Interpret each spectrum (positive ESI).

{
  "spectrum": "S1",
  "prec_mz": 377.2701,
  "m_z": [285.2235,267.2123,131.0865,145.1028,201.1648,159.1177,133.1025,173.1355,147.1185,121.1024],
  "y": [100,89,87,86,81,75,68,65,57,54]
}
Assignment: Probably MG 20:5, C23H36O4, as [M+H]+. RT = 465 s.
Peak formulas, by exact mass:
121.1024: C9H13+
131.0865: C10H11+
133.1025: C10H13+
145.1028: C11H13+
147.1185: C11H15+
159.1177: C12H15+
201.1648: C15H21+
267.2123: C20H27+
285.2235: C20H29O+ loss of C3H8O3

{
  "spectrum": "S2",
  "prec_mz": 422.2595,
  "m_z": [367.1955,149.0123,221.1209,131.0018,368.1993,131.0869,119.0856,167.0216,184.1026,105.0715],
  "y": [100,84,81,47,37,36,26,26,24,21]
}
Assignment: By mass alone: 131.0869 C10H11+, 119.0856 C9H11+. RT = 484 s

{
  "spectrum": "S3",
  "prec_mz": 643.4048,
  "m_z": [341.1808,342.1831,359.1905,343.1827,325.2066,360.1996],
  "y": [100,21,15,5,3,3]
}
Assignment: Unknown. RT = 492 s

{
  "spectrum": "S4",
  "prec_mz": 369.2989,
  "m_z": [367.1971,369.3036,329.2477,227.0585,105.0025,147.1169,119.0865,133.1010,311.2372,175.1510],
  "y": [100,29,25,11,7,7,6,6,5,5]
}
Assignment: Composition C20H42NaO4+; not identified further. This ion alone may not settle the call. Some main peaks are unassigned, so the spectrum may be mixed. RT = 507 s

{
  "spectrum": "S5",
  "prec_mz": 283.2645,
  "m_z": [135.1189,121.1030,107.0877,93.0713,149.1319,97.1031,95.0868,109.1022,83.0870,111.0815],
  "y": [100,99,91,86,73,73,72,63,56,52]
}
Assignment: Composition C18H35O2+; not identified further. A better scan would help confirm this. RT = 544 s

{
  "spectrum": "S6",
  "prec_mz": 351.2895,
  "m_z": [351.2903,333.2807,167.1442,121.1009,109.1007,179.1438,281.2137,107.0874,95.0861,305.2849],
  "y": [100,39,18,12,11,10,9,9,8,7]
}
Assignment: Tentatively 3,4-Dimethyl-5-pentyl-2-furanundecanoic acid, CCCCCc1oc(CCCCCCCCCCC(=O)O)c(C)c1C or a related isomer (C22H38O3, [M+H]+). RT = 553 s.
Possible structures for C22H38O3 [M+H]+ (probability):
3,4-Dimethyl-5-pentyl-2-furanundecanoic acid, CCCCCc1oc(CCCCCCCCCCC(=O)O)c(C)c1C: 0.41
11-(5-hexyl-4-methylfuran-2-yl)undecanoic acid, CCCCCCc1oc(CCCCCCCCCCC(=O)O)cc1C: 0.04
something else: 0.55
Peak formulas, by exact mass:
95.0861: C7H11+
167.1442: C11H19O+
179.1438: C12H19O+
281.2137: C17H29O3+ loss of C5H10
305.2849: C21H37O+ loss of CH2O2
333.2807: C22H37O2+ loss of H2O
351.2903: C22H39O3+ (precursor)

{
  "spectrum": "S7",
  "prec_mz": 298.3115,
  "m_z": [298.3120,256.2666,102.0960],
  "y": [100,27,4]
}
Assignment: Composition C19H40NO+; not identified further. A better scan would help confirm this. RT = 556 s

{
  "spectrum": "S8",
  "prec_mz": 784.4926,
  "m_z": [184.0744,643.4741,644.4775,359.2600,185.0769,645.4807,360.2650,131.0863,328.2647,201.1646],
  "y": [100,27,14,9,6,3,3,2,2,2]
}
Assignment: Tentative composition C43H72NNaO8P+. RT = 573 s.
Peak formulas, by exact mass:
359.2600: C23H35O3+

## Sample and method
Source given for the study: food metagenome
Acquired on: maXis
Method: dilution 5x
Material: large herring 21
Title: GFOP - subsets - Qemistree
